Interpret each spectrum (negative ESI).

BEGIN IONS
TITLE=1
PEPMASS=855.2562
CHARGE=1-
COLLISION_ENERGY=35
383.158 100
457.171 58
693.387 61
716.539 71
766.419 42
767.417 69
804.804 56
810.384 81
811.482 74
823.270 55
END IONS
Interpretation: Best ion formula, uncertain: C38H47O22-. Much of the strong signal is not assigned to this ion. Retention 45.8 min.

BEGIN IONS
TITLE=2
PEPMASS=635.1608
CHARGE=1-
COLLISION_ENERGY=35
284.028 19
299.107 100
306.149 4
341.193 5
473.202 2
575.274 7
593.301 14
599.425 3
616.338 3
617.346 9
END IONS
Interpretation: Best ion formula, uncertain: C29H31O16-. Confidence 0.68. Retention 52.7 min.
Annotated peaks: m/z 299.107 C21H15O2-
Structure candidates for C29H32O16 [M-H]-, most likely first: Multiflorin A, CC(=O)OCC1OC(OC2C(C)OC(Oc3c(-c4ccc(O)cc4)oc4cc(O)cc(O)c4c3=O)C(O)C2O)C(O)C(O)C1O (0.08); CC(=O)OCC1OC(OC2C(O)C(C)OC(Oc3c(-c4ccc(O)cc4)oc4cc(O)cc(O)c4c3=O)C2O)C(O)C(O)C1O (0.03); something else (0.89)

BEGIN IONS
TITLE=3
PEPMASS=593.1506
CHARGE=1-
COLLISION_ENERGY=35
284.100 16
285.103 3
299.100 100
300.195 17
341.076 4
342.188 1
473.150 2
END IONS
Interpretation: Best ion formula, uncertain: C27H29O15-. This scan alone may not settle the call. Retention 46.6 min.

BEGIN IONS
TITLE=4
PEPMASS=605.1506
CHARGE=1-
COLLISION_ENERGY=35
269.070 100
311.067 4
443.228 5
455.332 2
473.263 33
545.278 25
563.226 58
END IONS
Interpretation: Best ion formula, uncertain: C28H29O15-. Much of the strong signal is not assigned to this ion. Retention 50.9 min.

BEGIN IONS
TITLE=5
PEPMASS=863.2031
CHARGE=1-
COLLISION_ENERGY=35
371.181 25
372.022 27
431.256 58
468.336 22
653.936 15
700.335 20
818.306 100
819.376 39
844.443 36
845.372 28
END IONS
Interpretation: Best ion formula, uncertain: C42H39O20-. This scan alone may not settle the call. Much of the strong signal is not assigned to this ion. Retention 47.4 min.

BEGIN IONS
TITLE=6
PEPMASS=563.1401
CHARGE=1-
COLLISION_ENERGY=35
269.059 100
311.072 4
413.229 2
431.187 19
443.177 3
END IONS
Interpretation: Best ion formula, uncertain: C26H27O14-. This scan alone may not settle the call. Retention 46.3 min.

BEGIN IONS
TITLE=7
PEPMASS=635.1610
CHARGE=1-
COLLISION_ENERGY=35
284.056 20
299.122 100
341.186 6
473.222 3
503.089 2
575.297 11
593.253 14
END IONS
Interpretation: Best ion formula, uncertain: C29H31O16-. This scan alone may not settle the call. Much of the strong signal is not assigned to this ion. Retention 48.9 min.

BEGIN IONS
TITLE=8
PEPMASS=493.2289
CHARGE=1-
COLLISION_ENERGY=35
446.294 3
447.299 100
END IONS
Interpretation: Best ion formula, uncertain: C22H37O12-. This scan alone may not settle the call. Much of the strong signal is not assigned to this ion. Retention 50.2 min.

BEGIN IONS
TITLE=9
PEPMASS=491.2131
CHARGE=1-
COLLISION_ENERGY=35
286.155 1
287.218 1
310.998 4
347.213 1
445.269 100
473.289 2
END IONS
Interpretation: Best ion formula, uncertain: C22H35O12-. This scan alone may not settle the call. Much of the strong signal is not assigned to this ion. Retention 47.3 min.

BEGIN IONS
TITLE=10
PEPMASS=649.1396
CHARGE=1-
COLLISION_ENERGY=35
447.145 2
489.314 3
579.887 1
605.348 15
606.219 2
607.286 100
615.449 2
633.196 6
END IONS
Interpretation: Best ion formula, uncertain: C29H29O17-. Another ion of the same compound would help confirm this. Much of the strong signal is not assigned to this ion. Retention 47.8 min.

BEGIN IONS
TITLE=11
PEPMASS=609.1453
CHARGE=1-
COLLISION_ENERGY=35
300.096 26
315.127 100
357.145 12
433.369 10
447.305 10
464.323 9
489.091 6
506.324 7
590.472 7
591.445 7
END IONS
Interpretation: Best ion formula, uncertain: C27H29O16-. This scan alone may not settle the call. Retention 46.3 min.

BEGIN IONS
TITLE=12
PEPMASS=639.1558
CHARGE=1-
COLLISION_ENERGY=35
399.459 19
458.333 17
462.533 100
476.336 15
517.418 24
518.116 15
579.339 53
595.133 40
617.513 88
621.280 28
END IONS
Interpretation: The ion is C28H31O17-. Much of the strong signal is not assigned to this ion. Retention 47.1 min.

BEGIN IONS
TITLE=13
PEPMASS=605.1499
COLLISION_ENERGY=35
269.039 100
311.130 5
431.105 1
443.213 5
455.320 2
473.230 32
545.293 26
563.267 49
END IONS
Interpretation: Best ion formula, uncertain: C28H29O15-. This scan alone may not settle the call. Much of the strong signal is not assigned to this ion. Retention 52.0 min.

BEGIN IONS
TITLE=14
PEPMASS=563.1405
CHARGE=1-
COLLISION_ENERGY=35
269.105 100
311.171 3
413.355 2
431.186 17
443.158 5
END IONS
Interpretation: The ion is C26H27O14-. This scan alone may not settle the call. Retention 46.9 min.

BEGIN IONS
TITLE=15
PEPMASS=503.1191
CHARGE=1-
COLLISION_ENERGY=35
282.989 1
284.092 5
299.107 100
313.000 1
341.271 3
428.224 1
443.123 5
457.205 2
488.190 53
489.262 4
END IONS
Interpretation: Best ion formula, uncertain: C24H23O12-. This scan alone may not settle the call. Confidence 0.79. Retention 51.2 min.
Annotated peaks: m/z 299.107 C21H15O2-
Structure candidates for C24H24O12 [M-H]-, most likely first: COc1cc(O)c2c(=O)cc(-c3c(O)cccc3OC3OC(CO)C(O)C(O)C3OC(C)=O)oc2c1 (0.06); COc1cc(OC2OC(COC(C)=O)C(O)C(O)C2O)c2c(-c3ccc(O)c(O)c3)cc(=O)oc2c1 (0.05); something else (0.89)

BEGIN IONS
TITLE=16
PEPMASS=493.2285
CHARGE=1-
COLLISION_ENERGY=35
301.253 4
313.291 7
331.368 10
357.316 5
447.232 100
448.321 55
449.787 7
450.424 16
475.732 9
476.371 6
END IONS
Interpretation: Best ion formula, uncertain: C22H37O12-. Much of the strong signal is not assigned to this ion. Retention 52.8 min.

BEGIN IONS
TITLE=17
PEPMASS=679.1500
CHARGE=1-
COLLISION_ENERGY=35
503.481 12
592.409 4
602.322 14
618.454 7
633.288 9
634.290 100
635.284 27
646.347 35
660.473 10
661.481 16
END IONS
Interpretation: Best ion formula, uncertain: C30H31O18-. This scan alone may not settle the call. Much of the strong signal is not assigned to this ion. Retention 51.0 min.

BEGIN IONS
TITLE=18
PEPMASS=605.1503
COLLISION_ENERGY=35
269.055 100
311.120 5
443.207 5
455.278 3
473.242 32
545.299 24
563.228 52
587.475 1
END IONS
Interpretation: Best ion formula, uncertain: C28H29O15-. This scan alone may not settle the call. Much of the strong signal is not assigned to this ion. Retention 51.4 min.

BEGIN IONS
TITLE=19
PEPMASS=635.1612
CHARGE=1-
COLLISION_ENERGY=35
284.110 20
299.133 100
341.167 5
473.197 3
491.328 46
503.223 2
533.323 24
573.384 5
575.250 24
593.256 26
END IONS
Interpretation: Best ion formula, uncertain: C29H31O16-. This scan alone may not settle the call. Much of the strong signal is not assigned to this ion. Retention 49.5 min.

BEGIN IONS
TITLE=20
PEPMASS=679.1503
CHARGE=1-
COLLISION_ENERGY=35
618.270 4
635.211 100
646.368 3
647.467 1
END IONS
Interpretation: The ion is C30H31O18-. This scan alone may not settle the call. Much of the strong signal is not assigned to this ion. Retention 48.8 min.

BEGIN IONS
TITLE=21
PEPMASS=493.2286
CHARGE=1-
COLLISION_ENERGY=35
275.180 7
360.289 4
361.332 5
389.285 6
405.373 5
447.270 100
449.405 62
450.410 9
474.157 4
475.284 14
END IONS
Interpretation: Best ion formula, uncertain: C22H37O12-. This scan alone may not settle the call. Much of the strong signal is not assigned to this ion. Retention 51.9 min.

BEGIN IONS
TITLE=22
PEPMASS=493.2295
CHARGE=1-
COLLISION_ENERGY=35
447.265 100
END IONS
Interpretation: Best ion formula, uncertain: C22H37O12-. This scan alone may not settle the call. Much of the strong signal is not assigned to this ion. Retention 50.2 min.

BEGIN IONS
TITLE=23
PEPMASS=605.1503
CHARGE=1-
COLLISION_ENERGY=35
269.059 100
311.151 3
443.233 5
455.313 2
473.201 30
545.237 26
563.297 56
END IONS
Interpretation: Best ion formula, uncertain: C28H29O15-. This scan alone may not settle the call. Much of the strong signal is not assigned to this ion. Retention 48.0 min.

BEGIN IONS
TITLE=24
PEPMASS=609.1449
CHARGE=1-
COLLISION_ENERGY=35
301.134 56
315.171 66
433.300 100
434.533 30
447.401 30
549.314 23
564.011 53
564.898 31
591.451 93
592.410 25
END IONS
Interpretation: Best ion formula, uncertain: C27H29O16-. This scan alone may not settle the call. Much of the strong signal is not assigned to this ion. Retention 45.9 min.

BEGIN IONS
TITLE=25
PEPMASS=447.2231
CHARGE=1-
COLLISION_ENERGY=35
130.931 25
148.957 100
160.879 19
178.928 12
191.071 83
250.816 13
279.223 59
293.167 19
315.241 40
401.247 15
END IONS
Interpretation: Best ion formula, uncertain: C21H35O10-. Much of the strong signal is not assigned to this ion. Retention 52.8 min.

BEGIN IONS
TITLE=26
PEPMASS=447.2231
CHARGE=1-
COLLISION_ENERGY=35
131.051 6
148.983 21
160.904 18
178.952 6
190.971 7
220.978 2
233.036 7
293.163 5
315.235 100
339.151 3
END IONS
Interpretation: Best ion formula, uncertain: C21H35O10-. Another ion of the same compound would help confirm this. Much of the strong signal is not assigned to this ion. Retention 52.0 min.

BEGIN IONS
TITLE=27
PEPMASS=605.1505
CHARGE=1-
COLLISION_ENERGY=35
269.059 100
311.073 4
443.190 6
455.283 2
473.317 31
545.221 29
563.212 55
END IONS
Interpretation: Best ion formula, uncertain: C28H29O15-. This scan alone may not settle the call. Much of the strong signal is not assigned to this ion. Retention 49.8 min.

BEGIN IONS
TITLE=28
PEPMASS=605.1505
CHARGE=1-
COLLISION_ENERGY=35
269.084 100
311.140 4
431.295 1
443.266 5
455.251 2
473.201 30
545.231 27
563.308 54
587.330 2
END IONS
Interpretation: Best ion formula, uncertain: C28H29O15-. This scan alone may not settle the call. Much of the strong signal is not assigned to this ion. Retention 53.2 min.

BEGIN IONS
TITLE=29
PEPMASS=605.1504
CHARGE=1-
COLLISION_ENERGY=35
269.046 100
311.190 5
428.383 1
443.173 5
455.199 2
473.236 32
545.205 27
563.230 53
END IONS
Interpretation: Best ion formula, uncertain: C28H29O15-. This scan alone may not settle the call. Much of the strong signal is not assigned to this ion. Retention 52.6 min.

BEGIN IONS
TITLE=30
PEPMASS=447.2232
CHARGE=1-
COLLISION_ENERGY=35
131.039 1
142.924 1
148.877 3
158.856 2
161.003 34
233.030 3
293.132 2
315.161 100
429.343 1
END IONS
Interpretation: Best ion formula, uncertain: C21H35O10-. Confidence 0.63. Retention 49.5 min.
Annotated peaks: m/z 315.161 C19H23O4- (loss of C2H12O6)

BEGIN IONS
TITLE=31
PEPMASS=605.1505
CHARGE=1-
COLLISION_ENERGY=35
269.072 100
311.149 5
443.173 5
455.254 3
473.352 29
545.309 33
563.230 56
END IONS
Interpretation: Best ion formula, uncertain: C28H29O15-. This scan alone may not settle the call. Much of the strong signal is not assigned to this ion. Retention 49.3 min.

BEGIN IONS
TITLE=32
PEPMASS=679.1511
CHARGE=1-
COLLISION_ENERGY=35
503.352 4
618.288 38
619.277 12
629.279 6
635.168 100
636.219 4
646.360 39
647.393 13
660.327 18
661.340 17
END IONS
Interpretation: Best ion formula, uncertain: C30H31O18-. Much of the strong signal is not assigned to this ion. Retention 49.9 min.

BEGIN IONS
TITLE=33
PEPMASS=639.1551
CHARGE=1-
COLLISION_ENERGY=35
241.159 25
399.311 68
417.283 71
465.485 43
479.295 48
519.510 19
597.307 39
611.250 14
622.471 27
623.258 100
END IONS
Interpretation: Best ion formula, uncertain: C28H31O17-. Much of the strong signal is not assigned to this ion. Retention 46.7 min.

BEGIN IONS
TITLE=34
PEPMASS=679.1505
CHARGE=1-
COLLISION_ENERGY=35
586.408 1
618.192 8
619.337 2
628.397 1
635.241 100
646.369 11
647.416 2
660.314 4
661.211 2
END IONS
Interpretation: Best ion formula, uncertain: C30H31O18-. This scan alone may not settle the call. Much of the strong signal is not assigned to this ion. Retention 49.4 min.

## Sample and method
Listed for the study as a whole: Petroselinum crispum, blank sample
Acquired on: LTQ-FT (Thermo Fisher Scientific)
Sample: cultivar: Paramount; tissue: shoot; organism: Petroselinum crispum
Dataset: LC-MS analysis of parsley
